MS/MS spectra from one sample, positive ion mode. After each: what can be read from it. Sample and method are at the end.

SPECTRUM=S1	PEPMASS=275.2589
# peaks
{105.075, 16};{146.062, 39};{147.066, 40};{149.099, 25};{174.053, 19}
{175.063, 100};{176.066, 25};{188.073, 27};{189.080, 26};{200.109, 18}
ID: Not annotated. Retention time: 9.1 min.

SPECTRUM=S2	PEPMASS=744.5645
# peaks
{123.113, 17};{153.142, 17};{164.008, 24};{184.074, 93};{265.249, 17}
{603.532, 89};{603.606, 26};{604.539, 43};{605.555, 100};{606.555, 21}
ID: Unassigned. Retention time: 9.3 min.

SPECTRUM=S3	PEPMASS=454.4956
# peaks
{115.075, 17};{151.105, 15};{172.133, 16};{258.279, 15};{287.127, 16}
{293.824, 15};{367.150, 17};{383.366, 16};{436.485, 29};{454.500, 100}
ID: Best ion formula, uncertain: C30H64NO+. A better scan would help confirm this. Some main peaks are unassigned, so the spectrum may be mixed. Retention time: 13.0 min.

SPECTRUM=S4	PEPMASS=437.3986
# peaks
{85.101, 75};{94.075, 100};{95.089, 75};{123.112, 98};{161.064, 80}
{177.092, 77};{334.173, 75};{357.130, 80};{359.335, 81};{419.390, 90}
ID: Best ion formula, uncertain: C28H53O3+. Some main peaks are unassigned, so the spectrum may be mixed. Retention time: 10.4 min.

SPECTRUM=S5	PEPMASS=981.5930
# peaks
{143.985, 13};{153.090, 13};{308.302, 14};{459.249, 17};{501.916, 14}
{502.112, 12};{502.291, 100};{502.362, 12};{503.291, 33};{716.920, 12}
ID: A weak lead: LPE 18:1, C23H46NO7P, [2M+Na]+. This ion alone may not settle the call. Confidence 0.55. Retention time: 6.9 min.

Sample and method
Organism: Pseudomonas aeruginosa
Acquired on: maXis
Run details: treatment: no bicarbonate (control); strain: PACF08
Dataset: Bicarbonate and Pseudomonas 3D
Keywords: 3D Microbial culture
Accession: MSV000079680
